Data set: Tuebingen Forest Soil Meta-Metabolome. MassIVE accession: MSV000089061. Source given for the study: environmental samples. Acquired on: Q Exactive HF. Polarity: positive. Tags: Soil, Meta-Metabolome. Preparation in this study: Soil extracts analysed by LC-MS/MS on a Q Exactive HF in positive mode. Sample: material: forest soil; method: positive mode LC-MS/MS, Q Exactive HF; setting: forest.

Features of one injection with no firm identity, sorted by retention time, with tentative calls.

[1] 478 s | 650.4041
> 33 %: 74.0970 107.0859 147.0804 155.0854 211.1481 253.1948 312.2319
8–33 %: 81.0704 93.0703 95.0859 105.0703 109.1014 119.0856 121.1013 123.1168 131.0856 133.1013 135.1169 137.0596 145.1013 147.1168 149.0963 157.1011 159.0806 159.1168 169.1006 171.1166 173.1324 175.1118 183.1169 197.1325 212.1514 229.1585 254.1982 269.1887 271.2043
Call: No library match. Formula candidates: C39H56NO7+ 0.46. Low-mass fragments fit 155.0854 C12H11+, 119.0856 C9H11+, 109.1014 C8H13+, 107.0859 C8H11+, 105.0703 C8H9+, 95.0859 C7H11+, 93.0703 C7H9+, 81.0704 C6H9+.

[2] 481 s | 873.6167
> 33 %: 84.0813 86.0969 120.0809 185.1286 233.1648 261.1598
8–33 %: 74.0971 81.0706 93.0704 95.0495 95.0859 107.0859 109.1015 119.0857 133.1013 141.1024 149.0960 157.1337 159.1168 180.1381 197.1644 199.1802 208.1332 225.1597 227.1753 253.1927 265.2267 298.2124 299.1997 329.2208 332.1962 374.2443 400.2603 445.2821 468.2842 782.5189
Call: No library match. No formula scored well. Low-mass fragments fit 157.1337 C8H17N2O+, 141.1024 C7H13N2O+, 120.0809 C8H10N+, 119.0857 C9H11+, 109.1015 C8H13+, 107.0859 C8H11+, 95.0859 C7H11+, 95.0495 C6H7O+, 93.0704 C7H9+, 86.0969 C5H12N+, 84.0813 C5H10N+.

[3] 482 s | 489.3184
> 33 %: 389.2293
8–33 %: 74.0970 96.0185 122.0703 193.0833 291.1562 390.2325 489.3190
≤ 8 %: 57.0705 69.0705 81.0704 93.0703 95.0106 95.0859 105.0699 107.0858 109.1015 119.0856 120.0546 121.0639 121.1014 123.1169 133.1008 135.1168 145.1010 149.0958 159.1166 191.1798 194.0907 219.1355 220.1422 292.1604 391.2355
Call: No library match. No formula scored well. Low-mass fragments fit 95.0859 C7H11+, 74.0970 C4H12N+.

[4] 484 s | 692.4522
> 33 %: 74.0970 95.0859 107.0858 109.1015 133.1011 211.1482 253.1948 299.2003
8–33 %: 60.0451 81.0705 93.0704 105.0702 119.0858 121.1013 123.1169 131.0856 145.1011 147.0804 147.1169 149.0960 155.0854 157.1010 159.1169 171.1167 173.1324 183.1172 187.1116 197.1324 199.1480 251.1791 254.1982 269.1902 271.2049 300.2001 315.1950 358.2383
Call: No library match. No formula scored well. Low-mass fragments fit 155.0854 C12H11+, 119.0858 C9H11+, 109.1015 C8H13+, 107.0858 C8H11+, 105.0702 C8H9+, 95.0859 C7H11+, 93.0704 C7H9+, 81.0705 C6H9+.

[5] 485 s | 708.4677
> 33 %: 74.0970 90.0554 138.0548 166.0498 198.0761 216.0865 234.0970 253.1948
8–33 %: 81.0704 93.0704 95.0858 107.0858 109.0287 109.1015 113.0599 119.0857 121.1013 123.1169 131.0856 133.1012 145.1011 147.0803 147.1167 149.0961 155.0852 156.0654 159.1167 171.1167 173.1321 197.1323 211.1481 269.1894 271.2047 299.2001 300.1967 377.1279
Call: Ion formula probably C39H66NO10+. Estimated probability 0.75.
Annotated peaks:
74.0970 C4H12N+
81.0704 C6H9+
90.0554 C3H8NO2+
93.0704 C7H9+
95.0858 C7H11+
107.0858 C8H11+
109.0287 C6H5O2+
109.1015 C8H13+
113.0599 C6H9O2+
119.0857 C9H11+
138.0548 C7H8NO2+
155.0852 C12H11+
156.0654 C7H10NO3+
166.0498 C8H8NO3+
197.1323 C15H17+
198.0761 C9H12NO4+
211.1481 C16H19+
216.0865 C9H14NO5+
234.0970 C9H16NO6+
253.1948 C19H25+
269.1894 C19H25O+
299.2001 C20H27O2+
300.1967 C19H26NO2+

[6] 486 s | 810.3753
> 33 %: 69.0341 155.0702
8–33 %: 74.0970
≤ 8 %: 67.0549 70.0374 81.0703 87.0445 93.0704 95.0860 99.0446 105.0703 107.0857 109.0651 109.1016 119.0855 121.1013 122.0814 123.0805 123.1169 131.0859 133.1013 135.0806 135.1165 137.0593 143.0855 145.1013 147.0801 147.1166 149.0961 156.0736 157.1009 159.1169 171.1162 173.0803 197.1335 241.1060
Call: Tentatively CC(O)CC(=O)OC(C)CC(=O)OC(C)CC(=O)OC(C)CC(=O)OC(C)CC(=O)OC(C)CC(=O)OC(C)CC(=O)OC(C)CC(=O)OC(C)CC(=O)O (C36H56O19, [M+NH4]+). Another ion of the same compound would help confirm this. Estimated probability 0.62.
Annotated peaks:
69.0341 C4H5O+
81.0703 C6H9+
87.0445 C4H7O2+
93.0704 C7H9+
95.0860 C7H11+
107.0857 C8H11+
109.1016 C8H13+
119.0855 C9H11+
155.0702 C8H11O3+
173.0803 C8H13O4+

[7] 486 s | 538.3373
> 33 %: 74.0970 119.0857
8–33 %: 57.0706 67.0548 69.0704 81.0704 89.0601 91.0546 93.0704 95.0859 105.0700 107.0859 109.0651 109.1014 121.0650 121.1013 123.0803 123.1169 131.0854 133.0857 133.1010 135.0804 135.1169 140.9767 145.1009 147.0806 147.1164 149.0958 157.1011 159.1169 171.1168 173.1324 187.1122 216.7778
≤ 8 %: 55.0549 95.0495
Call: Ion formula probably C29H48NO8+. Estimated probability 0.69.
Annotated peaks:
55.0549 C4H7+
57.0706 C4H9+
67.0548 C5H7+
69.0704 C5H9+
74.0970 C4H12N+
81.0704 C6H9+
91.0546 C7H7+
93.0704 C7H9+
95.0495 C6H7O+
95.0859 C7H11+
105.0700 C8H9+
107.0859 C8H11+
109.0651 C7H9O+
109.1014 C8H13+
119.0857 C9H11+
121.0650 C8H9O+
123.0803 C8H11O+
135.0804 C9H11O+
187.1122 C13H15O+

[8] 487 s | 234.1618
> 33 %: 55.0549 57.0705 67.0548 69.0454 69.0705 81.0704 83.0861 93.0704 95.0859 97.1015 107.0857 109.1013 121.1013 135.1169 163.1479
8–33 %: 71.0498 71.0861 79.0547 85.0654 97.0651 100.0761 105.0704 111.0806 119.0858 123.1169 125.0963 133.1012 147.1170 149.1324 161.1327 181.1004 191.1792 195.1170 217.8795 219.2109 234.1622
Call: Ion formula probably C12H25ClNO+. Estimated probability 0.54.
Possible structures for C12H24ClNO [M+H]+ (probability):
0.37 12-chlorododecanamide, NC(=O)CCCCCCCCCCCCl
0.63 other
Annotated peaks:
55.0549 C4H7+
57.0705 C4H9+
67.0548 C5H7+
69.0705 C5H9+
71.0498 C4H7O+
71.0861 C5H11+
79.0547 C6H7+
81.0704 C6H9+
83.0861 C6H11+
85.0654 C5H9O+
93.0704 C7H9+
95.0859 C7H11+
97.0651 C6H9O+
97.1015 C7H13+
100.0761 C5H10NO+
107.0857 C8H11+
109.1013 C8H13+
111.0806 C7H11O+
125.0963 C8H13O+
234.1622 precursor

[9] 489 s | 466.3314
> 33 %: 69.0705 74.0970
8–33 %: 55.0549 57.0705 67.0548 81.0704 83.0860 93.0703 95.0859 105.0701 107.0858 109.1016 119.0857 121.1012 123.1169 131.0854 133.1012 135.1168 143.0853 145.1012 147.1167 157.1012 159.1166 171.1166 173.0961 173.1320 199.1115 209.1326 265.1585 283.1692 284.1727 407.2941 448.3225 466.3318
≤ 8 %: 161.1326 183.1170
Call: Ion formula probably C30H44NO3+. Another ion of the same compound would help confirm this. Estimated probability 0.69.
Annotated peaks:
55.0549 C4H7+
57.0705 C4H9+
67.0548 C5H7+
69.0705 C5H9+
74.0970 C4H12N+
81.0704 C6H9+
83.0860 C6H11+
93.0703 C7H9+
95.0859 C7H11+
105.0701 C8H9+
107.0858 C8H11+
109.1016 C8H13+
119.0857 C9H11+
143.0853 C11H11+
161.1326 C12H17+
173.0961 C12H13O+
183.1170 C14H15+
199.1115 C14H15O+
209.1326 C16H17+
265.1585 C19H21O+
283.1692 C19H23O2+
407.2941 C28H39O2+ loss of C2H5NO
448.3225 C30H42NO2+ loss of H2O
466.3318 precursor

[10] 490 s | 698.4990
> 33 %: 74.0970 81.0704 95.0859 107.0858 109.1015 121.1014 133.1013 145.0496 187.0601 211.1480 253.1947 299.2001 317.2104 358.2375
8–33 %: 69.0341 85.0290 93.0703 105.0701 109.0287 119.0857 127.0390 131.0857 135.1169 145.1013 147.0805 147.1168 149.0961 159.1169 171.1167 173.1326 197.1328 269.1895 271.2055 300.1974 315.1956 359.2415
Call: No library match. No formula scored well. Low-mass fragments fit 145.0496 C6H9O4+, 127.0390 C6H7O3+, 119.0857 C9H11+, 109.1015 C8H13+, 109.0287 C6H5O2+, 107.0858 C8H11+, 105.0701 C8H9+, 95.0859 C7H11+, 93.0703 C7H9+, 85.0290 C4H5O2+, 81.0704 C6H9+.

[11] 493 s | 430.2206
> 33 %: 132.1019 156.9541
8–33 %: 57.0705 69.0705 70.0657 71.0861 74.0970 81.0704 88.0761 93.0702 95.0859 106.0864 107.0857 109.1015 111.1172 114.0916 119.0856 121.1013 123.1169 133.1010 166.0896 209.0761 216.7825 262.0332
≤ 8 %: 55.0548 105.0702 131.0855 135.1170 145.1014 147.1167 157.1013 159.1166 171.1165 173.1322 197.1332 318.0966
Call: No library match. No formula scored well. Low-mass fragments fit 132.1019 C6H14NO2+, 119.0856 C9H11+, 114.0916 C6H12NO+, 111.1172 C8H15+, 109.1015 C8H13+, 107.0857 C8H11+, 106.0864 C4H12NO2+, 105.0702 C8H9+, 95.0859 C7H11+, 93.0702 C7H9+, 88.0761 C4H10NO+, 81.0704 C6H9+, 74.0970 C4H12N+, 70.0657 C4H8N+.

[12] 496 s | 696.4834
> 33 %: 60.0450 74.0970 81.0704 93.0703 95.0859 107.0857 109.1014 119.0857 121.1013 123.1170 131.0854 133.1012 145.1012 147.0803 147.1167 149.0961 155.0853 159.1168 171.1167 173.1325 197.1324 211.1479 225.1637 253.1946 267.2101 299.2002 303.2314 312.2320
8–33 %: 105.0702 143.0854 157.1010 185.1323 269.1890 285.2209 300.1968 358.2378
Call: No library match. No formula scored well. Low-mass fragments fit 155.0853 C12H11+, 143.0854 C11H11+, 119.0857 C9H11+, 109.1014 C8H13+, 107.0857 C8H11+, 105.0702 C8H9+, 95.0859 C7H11+, 93.0703 C7H9+, 81.0704 C6H9+, 74.0970 C4H12N+.

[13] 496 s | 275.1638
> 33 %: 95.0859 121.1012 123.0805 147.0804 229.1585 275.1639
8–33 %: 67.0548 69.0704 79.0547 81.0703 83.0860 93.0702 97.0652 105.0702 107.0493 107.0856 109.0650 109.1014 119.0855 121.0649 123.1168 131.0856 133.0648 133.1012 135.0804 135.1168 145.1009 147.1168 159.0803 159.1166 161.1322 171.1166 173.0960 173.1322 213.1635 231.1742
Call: Tentatively Podocarpic acid, CC1(C(=O)O)CCCC2(C)c3cc(O)ccc3CCC12 or a related isomer (C17H22O3, [M+H]+). Estimated probability 0.51.
Possible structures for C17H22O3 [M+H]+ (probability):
0.33 Podocarpic acid, CC1(C(=O)O)CCCC2(C)c3cc(O)ccc3CCC12
0.16 13-Hydroxy-8,11,13-podocarpatrien-18-oic acid, CC1(C(=O)O)CCCC2(C)c3ccc(O)cc3CCC12
0.51 other
Annotated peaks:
67.0548 C5H7+
69.0704 C5H9+
79.0547 C6H7+
81.0703 C6H9+
83.0860 C6H11+
93.0702 C7H9+
95.0859 C7H11+
97.0652 C6H9O+
105.0702 C8H9+
107.0493 C7H7O+
107.0856 C8H11+
109.0650 C7H9O+
109.1014 C8H13+
119.0855 C9H11+
121.0649 C8H9O+
123.0805 C8H11O+
133.0648 C9H9O+
135.0804 C9H11O+
159.0803 C11H11O+
161.1322 C12H17+
173.0960 C12H13O+
213.1635 C16H21+ loss of CH2O3
229.1585 C16H21O+ loss of CH2O2
231.1742 C16H23O+ loss of CO2
275.1639 precursor

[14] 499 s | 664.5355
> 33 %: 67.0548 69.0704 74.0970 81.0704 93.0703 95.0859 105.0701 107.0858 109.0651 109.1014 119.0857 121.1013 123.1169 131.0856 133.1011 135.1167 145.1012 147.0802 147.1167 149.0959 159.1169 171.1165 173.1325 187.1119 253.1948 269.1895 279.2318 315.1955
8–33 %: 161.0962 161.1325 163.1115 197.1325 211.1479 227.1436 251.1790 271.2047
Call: Composition C36H74NO9+; not identified further. This scan alone may not settle the call. Estimated probability 0.94.
Annotated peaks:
67.0548 C5H7+
69.0704 C5H9+
81.0704 C6H9+
93.0703 C7H9+
95.0859 C7H11+
105.0701 C8H9+
107.0858 C8H11+
109.0651 C7H9O+
109.1014 C8H13+
119.0857 C9H11+
161.0962 C11H13O+
161.1325 C12H17+
163.1115 C11H15O+
187.1119 C13H15O+
197.1325 C15H17+
211.1479 C16H19+
227.1436 C16H19O+
251.1790 C19H23+
253.1948 C19H25+
269.1895 C19H25O+
279.2318 C18H31O2+
315.1955 C20H27O3+

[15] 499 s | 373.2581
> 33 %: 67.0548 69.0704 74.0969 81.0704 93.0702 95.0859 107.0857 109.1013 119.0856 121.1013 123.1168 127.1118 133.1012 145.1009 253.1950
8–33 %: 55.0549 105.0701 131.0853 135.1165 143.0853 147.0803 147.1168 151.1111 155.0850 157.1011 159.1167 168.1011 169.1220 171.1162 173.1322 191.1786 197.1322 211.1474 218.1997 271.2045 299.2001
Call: Ion C20H37O6+, likely [M+H]+ of C20H36O6; structure open. Estimated probability 0.74.
Possible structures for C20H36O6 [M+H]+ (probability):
0.20 verbalactone, CCCCCC1CC(O)CC(=O)OC(CCCCC)CC(O)CC(=O)O1
0.04 CCC1OC(=O)CC(O)C(C)C(O)C(C)CC(C)C(=O)C(C)C(O)C1C
0.76 other
Annotated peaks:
55.0549 C4H7+
67.0548 C5H7+
69.0704 C5H9+
81.0704 C6H9+
93.0702 C7H9+
95.0859 C7H11+
105.0701 C8H9+
107.0857 C8H11+
109.1013 C8H13+
119.0856 C9H11+
127.1118 C8H15O+
143.0853 C11H11+
151.1111 C10H15O+
155.0850 C12H11+
169.1220 C10H17O2+
197.1322 C15H17+
253.1950 C19H25+

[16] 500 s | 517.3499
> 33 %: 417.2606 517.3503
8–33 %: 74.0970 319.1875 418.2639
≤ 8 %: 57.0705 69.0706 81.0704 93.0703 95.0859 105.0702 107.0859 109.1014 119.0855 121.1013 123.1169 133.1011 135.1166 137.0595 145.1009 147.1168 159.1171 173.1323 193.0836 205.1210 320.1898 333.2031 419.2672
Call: Ion formula probably C31H49O6+. This scan alone may not settle the call.
